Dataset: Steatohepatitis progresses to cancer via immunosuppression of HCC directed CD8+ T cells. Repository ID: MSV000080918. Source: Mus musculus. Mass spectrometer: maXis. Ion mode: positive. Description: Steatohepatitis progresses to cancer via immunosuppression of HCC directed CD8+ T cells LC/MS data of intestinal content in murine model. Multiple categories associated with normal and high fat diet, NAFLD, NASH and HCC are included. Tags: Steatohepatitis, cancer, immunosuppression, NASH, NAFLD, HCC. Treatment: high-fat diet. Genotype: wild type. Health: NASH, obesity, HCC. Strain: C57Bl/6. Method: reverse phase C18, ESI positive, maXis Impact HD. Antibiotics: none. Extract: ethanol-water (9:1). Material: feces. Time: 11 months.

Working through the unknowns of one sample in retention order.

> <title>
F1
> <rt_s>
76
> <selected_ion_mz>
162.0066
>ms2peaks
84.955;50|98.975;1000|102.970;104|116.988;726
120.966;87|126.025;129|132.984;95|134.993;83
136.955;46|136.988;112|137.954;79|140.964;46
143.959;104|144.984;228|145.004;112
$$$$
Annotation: Reads as inorganic or metal-containing ion.

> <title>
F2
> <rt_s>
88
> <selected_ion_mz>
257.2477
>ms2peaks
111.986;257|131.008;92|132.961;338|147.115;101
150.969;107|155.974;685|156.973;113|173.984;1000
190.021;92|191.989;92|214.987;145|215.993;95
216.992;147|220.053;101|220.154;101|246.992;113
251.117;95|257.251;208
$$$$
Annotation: Best ion formula, uncertain: C16H33O2+. Possibly formed in the source. Some main peaks are unassigned, so the spectrum may be mixed.

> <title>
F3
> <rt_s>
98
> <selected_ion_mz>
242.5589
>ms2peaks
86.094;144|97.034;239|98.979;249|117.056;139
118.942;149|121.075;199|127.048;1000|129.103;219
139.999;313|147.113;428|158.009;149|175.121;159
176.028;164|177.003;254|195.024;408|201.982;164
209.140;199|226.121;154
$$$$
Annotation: Formula: undetermined. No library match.

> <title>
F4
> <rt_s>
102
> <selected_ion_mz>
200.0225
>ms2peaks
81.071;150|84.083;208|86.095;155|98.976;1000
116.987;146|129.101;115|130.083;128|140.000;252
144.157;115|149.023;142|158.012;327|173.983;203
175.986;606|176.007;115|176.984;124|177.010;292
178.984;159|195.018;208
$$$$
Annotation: Losses from the precursor: C2H2O to 158.012, C2H4O2 to 140.000. Formula: undetermined. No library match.

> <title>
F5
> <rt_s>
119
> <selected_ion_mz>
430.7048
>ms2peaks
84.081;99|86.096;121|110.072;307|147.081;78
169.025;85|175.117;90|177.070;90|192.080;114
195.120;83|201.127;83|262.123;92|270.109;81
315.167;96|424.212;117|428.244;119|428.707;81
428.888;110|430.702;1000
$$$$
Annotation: By mass alone: 86.096 C5H12N+, 84.081 C5H10N+. Possible markers: 86.096 (leucine or isoleucine immonium), 84.081 (lysine or pipecolate immonium). Formula: undetermined. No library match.

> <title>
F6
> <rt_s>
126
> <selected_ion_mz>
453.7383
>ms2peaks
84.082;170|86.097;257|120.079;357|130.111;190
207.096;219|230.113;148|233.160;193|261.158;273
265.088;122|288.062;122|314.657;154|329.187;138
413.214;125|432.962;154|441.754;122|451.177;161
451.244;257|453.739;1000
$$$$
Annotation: By mass alone: 86.097 C5H12N+. Possible markers: 86.097 (leucine or isoleucine immonium). Formula: undetermined. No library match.

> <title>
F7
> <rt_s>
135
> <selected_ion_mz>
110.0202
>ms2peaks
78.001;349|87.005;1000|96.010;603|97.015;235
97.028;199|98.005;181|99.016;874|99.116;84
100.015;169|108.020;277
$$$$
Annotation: Formula: undetermined. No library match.

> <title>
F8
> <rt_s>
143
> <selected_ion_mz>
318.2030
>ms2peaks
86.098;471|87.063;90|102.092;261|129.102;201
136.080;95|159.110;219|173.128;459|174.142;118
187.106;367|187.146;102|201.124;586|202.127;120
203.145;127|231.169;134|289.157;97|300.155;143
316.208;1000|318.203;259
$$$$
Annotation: Best ion formula, uncertain: C14H28N3O5+. This scan alone may not settle the call.

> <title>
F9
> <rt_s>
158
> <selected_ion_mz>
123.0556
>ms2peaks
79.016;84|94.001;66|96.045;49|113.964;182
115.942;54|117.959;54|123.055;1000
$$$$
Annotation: Best ion formula, uncertain: C6H7N2O+. This scan alone may not settle the call.

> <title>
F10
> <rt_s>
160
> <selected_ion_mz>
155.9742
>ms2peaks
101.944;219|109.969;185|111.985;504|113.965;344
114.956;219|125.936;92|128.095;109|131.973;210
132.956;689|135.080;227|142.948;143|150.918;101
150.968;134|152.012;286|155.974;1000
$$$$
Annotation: Reads as inorganic or metal-containing ion.

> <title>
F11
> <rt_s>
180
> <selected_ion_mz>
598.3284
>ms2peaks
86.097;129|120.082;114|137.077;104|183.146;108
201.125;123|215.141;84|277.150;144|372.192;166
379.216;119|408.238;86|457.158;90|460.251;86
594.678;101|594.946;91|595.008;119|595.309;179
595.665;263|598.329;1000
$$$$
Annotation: Best ion formula, uncertain: C28H45N7NaO6+. This ion alone may not settle the call.

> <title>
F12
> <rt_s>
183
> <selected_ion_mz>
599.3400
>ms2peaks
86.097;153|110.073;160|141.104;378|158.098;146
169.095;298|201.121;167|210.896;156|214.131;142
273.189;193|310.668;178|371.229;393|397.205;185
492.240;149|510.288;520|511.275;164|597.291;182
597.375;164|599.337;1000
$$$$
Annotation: The ion is C27H47N6O9+. This scan alone may not settle the call.

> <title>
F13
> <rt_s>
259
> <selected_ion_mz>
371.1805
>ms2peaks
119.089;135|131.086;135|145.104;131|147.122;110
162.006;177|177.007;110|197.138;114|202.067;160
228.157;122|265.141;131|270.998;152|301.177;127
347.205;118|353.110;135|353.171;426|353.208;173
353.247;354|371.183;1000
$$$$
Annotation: Best ion formula, uncertain: C20H28NaO5+. This scan alone may not settle the call.

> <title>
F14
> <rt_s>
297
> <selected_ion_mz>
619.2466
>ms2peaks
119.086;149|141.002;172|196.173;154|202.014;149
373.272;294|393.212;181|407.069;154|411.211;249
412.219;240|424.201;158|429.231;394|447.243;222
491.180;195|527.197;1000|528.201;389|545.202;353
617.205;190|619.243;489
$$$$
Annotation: Formula candidates: C28H40N2NaO12+, score 0.14. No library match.

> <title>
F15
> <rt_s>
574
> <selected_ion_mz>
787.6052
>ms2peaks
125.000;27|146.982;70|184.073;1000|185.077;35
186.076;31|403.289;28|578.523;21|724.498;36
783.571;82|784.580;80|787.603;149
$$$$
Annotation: Best ion formula, uncertain: C44H85NO8P+. Likely class: Glycerophospholipids. The selected precursor is its M+1 isotope peak.

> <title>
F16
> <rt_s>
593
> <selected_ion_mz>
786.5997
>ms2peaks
125.001;40 = C2H6O4P+|146.981;34|184.073;1000 = C5H15NO4P+|185.077;46
724.493;24|782.563;60|783.571;73|784.575;51
786.599;367 = precursor
$$$$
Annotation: Best ion formula, uncertain: C44H85NO8P+. Likely class: Glycerophospholipids. This scan alone may not settle the call.

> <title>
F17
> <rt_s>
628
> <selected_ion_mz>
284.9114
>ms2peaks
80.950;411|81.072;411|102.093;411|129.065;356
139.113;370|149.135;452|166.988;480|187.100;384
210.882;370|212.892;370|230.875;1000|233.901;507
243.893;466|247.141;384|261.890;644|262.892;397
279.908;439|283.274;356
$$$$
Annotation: Formula: undetermined. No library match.

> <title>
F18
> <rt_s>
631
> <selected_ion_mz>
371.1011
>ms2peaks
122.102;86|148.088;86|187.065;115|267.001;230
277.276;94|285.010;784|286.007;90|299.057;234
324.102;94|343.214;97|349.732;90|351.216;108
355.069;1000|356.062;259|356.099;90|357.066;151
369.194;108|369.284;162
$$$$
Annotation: Best ion formula, uncertain: C18H21NaO5P+. Possibly formed in the source.

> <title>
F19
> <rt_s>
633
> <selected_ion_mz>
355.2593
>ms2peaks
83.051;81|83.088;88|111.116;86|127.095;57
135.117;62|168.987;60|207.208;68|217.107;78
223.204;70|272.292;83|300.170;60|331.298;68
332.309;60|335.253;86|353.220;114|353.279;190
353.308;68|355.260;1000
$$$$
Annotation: Best ion formula, uncertain: C22H36NaO2+. This ion alone may not settle the call.

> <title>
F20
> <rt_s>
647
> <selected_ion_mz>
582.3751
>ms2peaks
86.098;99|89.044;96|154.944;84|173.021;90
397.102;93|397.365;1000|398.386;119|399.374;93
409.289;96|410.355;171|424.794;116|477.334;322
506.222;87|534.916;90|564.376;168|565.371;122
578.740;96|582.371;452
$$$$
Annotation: Best ion formula, uncertain: C28H57NO9P+.

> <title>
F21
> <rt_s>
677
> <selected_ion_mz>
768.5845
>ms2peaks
86.099;147|146.983;284|184.074;1000 = C5H15NO4P+|211.208;70
213.021;83|341.325;66|501.141;68|561.523;76 = C37H69O3+
563.535;154|627.535;154 = C41H71O4+|707.490;141|708.524;96
709.515;694 = C41H74O7P+|710.521;225|711.535;70|765.568;92
766.581;219|768.590;973 = precursor
$$$$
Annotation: Likely formula C44H82NO7P ([M+H]+, ion C44H83NO7P+). This scan alone may not settle the call.

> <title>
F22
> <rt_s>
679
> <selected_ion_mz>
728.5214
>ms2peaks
125.000;32|146.981;76|184.074;1000 = C5H15NO4P+|185.078;22
363.294;42|585.515;21|685.437;109|686.437;49
726.530;40|728.526;101 = precursor
$$$$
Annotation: Likely formula C40H74NO8P ([M+H]+, ion C40H75NO8P+). Likely class: Glycerophospholipids. This scan alone may not settle the call.

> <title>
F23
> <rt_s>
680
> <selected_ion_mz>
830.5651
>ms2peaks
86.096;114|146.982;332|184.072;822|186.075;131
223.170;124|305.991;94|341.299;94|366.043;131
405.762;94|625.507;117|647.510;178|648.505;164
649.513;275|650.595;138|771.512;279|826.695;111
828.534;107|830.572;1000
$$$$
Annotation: The ion is C46H82NNaO8P+. This scan alone may not settle the call.

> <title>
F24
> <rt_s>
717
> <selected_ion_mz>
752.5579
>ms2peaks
87.054;55|125.001;70|166.124;36|184.072;1000 = C5H15NO4P+
233.175;40|356.923;35|364.259;35|389.307;186
390.302;67|433.974;35|447.296;39|570.521;52
588.534;40|611.539;131 = C41H71O3+|612.562;45|696.564;39
750.569;39|752.561;253 = precursor
$$$$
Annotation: Best ion formula, uncertain: C43H79NO7P+. Likely class: Glycerophospholipids.

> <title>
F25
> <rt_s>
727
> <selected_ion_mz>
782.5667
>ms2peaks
125.000;25|146.982;54|184.073;1000 = C5H15NO4P+|185.077;47
597.485;27|721.480;27|780.551;156|782.568;135 = precursor
$$$$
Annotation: Best ion formula, uncertain: C44H81NO8P+. Likely class: Glycerophospholipids.
